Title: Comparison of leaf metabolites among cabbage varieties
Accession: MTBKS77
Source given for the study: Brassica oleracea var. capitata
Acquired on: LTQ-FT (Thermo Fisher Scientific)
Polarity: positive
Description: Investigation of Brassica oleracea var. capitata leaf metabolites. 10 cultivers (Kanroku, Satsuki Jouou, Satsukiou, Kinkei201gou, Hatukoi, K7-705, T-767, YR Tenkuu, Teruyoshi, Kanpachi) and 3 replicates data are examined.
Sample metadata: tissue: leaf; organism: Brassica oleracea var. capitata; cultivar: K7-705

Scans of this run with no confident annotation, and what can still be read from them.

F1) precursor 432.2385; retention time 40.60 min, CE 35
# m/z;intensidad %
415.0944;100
Best ion formula, uncertain: C24H34NO6+. A better scan would help confirm this. Much of the strong signal is not assigned to this ion.

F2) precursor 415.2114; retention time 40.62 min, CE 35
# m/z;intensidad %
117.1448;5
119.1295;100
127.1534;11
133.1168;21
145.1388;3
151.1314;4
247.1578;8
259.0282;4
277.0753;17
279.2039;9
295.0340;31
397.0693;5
Best ion formula, uncertain: C24H31O6+. Another ion of the same compound would help confirm this. Much of the strong signal is not assigned to this ion.

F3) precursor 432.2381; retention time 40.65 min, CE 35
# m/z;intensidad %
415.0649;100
Best ion formula, uncertain: C24H34NO6+. A better scan would help confirm this. Much of the strong signal is not assigned to this ion.

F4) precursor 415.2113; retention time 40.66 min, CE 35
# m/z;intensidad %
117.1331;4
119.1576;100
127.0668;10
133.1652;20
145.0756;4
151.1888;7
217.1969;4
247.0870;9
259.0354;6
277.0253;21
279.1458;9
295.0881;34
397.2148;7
Best ion formula, uncertain: C24H31O6+. Another ion of the same compound would help confirm this. Much of the strong signal is not assigned to this ion.

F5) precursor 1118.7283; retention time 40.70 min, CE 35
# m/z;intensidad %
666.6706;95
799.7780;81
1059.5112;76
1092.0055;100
Best ion formula, uncertain: C60H96N9O11+. Another ion of the same compound would help confirm this. Much of the strong signal is not assigned to this ion.

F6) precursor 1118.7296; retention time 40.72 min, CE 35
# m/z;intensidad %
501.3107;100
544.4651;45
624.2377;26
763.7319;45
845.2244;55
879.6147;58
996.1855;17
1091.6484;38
Best ion formula, uncertain: C60H96N9O11+. Another ion of the same compound would help confirm this.

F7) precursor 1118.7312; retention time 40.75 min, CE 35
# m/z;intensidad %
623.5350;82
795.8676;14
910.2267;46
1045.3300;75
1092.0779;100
Best ion formula, uncertain: C60H96N9O11+. Another ion of the same compound would help confirm this. Much of the strong signal is not assigned to this ion.

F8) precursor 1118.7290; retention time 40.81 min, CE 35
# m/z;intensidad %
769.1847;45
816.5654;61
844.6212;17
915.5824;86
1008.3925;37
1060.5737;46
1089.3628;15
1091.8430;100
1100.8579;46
Best ion formula, uncertain: C60H96N9O11+. Another ion of the same compound would help confirm this. Much of the strong signal is not assigned to this ion.

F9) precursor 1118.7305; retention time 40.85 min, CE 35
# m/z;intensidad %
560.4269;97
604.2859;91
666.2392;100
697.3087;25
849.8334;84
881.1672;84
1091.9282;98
Best ion formula, uncertain: C60H96N9O11+. Another ion of the same compound would help confirm this. Much of the strong signal is not assigned to this ion.

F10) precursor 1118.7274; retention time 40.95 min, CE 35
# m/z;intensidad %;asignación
601.1982;18;
749.6132;19;
962.7628;100;
1023.6180;29;C57H83N8O9+ (C3H13NO2 lost)
1059.7881;60;
Best ion formula, uncertain: C60H96N9O11+. Another ion of the same compound would help confirm this.

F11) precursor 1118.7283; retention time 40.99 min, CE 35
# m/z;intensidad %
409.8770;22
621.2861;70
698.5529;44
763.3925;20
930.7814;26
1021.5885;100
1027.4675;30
Best ion formula, uncertain: C60H96N9O11+. Another ion of the same compound would help confirm this.

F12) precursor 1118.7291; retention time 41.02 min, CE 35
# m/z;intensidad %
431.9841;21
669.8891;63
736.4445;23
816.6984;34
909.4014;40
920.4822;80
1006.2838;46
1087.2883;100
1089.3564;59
Best ion formula, uncertain: C60H96N9O11+. Another ion of the same compound would help confirm this. Much of the strong signal is not assigned to this ion.

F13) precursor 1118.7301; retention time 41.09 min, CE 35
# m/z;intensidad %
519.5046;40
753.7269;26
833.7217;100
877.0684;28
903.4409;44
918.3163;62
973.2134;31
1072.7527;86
Best ion formula, uncertain: C60H96N9O11+. Another ion of the same compound would help confirm this. Much of the strong signal is not assigned to this ion.

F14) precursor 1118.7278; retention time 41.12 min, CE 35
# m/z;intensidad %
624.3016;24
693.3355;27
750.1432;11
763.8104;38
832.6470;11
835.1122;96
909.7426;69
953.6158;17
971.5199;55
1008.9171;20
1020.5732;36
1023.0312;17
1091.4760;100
Best ion formula, uncertain: C60H96N9O11+. Another ion of the same compound would help confirm this. Much of the strong signal is not assigned to this ion.

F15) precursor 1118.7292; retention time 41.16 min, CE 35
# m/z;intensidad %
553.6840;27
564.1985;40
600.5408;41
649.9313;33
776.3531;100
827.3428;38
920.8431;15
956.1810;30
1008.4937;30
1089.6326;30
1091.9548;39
Best ion formula, uncertain: C60H96N9O11+. Another ion of the same compound would help confirm this. Much of the strong signal is not assigned to this ion.

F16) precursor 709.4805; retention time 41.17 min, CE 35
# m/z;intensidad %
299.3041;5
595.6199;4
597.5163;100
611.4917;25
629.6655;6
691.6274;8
Best ion formula, uncertain: C38H71NaO8P+. Much of the strong signal is not assigned to this ion.

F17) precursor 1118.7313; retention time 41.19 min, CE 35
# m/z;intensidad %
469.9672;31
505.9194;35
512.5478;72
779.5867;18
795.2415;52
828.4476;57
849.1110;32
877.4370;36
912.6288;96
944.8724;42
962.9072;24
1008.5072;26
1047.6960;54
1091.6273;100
Best ion formula, uncertain: C60H96N9O11+. Another ion of the same compound would help confirm this. Much of the strong signal is not assigned to this ion.

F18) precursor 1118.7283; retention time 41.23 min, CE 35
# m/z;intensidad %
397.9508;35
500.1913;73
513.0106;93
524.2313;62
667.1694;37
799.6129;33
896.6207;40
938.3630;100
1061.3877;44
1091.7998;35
Best ion formula, uncertain: C60H96N9O11+. Another ion of the same compound would help confirm this. Much of the strong signal is not assigned to this ion.

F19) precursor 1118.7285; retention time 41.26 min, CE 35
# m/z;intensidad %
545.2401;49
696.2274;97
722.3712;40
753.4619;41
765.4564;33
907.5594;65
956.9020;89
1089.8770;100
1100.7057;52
Best ion formula, uncertain: C60H96N9O11+. Another ion of the same compound would help confirm this. Much of the strong signal is not assigned to this ion.

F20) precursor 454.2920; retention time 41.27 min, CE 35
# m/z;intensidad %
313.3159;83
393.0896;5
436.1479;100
Best ion formula, uncertain: C21H45NO7P+. A better scan would help confirm this. Much of the strong signal is not assigned to this ion.

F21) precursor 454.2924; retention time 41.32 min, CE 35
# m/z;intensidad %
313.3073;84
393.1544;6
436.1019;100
Best ion formula, uncertain: C21H45NO7P+. A better scan would help confirm this. Much of the strong signal is not assigned to this ion.

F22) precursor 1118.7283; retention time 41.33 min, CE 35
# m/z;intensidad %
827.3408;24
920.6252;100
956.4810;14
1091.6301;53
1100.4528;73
Best ion formula, uncertain: C60H96N9O11+. Another ion of the same compound would help confirm this. Much of the strong signal is not assigned to this ion.
